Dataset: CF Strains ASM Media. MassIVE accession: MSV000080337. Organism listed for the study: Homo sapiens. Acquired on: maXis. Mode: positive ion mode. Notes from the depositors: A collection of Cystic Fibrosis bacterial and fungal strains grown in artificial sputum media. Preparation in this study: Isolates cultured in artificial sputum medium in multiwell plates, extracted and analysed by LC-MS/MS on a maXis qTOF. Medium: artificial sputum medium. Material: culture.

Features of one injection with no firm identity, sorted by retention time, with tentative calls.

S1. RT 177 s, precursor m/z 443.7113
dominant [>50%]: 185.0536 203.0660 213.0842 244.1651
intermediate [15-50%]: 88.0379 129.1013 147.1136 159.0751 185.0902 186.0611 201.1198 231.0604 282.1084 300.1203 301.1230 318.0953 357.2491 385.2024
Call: No annotation.

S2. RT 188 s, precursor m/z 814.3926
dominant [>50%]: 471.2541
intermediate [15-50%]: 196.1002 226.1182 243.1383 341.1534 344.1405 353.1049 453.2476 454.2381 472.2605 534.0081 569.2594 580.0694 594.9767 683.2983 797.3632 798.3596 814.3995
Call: Neutral losses: NH3 to 797.3632.

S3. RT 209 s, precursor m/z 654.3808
dominant [>50%]: 427.2551 [C20H35N4O6+]
intermediate [15-50%]: 86.0945 129.1015 [C6H13N2O+] 200.1349 228.1369 252.0600 330.2007 428.2569 429.2710 [C20H37N4O6+]
minor [<15%]: 120.0839 126.0571 188.8080 195.0453 [C13H7O2+] 211.1421 233.1507 281.1854 [C15H25N2O3+] 366.2577 [C16H36N3O6+] 490.1555
Call: Tentative composition C30H52N7O9+.
Candidates for C30H51N7O9 [M+H]+, with the chance of each: 0.13 CCC(C)C(NC(=O)C(N)CC(N)=O)C(=O)N1CCCC1C(=O)N1CCCC1C(=O)NC(CC(C)C)C(=O)NC(C(=O)O)C(C)O | 0.06 CC(C)CC(NC(=O)C1CCCN1C(=O)C1CCCN1C(=O)C(CC(C)C)NC(=O)C(N)CC(N)=O)C(=O)NC(C(=O)O)C(C)O | 0.81 other

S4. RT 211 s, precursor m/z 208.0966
dominant [>50%]: 120.0804 [C8H10N+ loss of C3H4O3]
intermediate [15-50%]: 95.0484 [C6H7O+ loss of C5H7NO2] 103.0521 118.0631
minor [<15%]: 61.9942 77.0396 [C6H5+ loss of C5H9NO3] 91.0544 [C7H7+ loss of C4H7NO3] 98.9600 104.0587 116.0578 119.0753 120.0469 121.0886 146.0636 148.0813
Call: Tentative composition C11H14NO3+. This ion alone may not settle the call.

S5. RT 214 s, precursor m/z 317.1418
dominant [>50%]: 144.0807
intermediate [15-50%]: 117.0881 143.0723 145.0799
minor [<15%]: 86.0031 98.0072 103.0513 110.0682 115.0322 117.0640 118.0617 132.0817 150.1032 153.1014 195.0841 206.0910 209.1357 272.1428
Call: By mass alone: 144.0807 C10H10N+, 132.0817 C9H10N+.

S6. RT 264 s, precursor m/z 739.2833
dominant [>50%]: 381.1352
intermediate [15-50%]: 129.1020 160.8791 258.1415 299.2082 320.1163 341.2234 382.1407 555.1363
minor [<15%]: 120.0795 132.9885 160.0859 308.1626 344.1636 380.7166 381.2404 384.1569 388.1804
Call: Tentative formulas, best first: C37H47N4O8S2+ (score 0.15, explains 90%).

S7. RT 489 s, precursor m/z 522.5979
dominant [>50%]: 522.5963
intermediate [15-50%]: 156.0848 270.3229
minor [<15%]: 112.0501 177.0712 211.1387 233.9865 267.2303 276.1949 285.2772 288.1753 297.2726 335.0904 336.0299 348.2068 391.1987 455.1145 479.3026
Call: Tentative composition C36H76N+. Much of the strong signal is not assigned to this ion.

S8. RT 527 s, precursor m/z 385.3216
dominant [>50%]: 144.0808 [C10H10N+]
intermediate [15-50%]: 145.0841
minor [<15%]: 46.9591 82.9430 91.0507 105.0730 111.1176 117.0696 [C9H9+] 132.0847 140.0911 143.0711 155.0576 158.0952 268.2643 287.3218 368.2924 369.3036 383.2773
Call: [M+H]+ of C25H40N2O; probably tryptamine-C15:0, CCCCCCCCCCCCCCC(=O)NCCc1c[nH]c2ccccc12 or a near isomer. Class: Indoles and derivatives.
Candidates for C25H40N2O [M+H]+, with the chance of each: 0.31 tryptamine-C15:0, CCCCCCCCCCCCCCC(=O)NCCc1c[nH]c2ccccc12 | 0.69 other
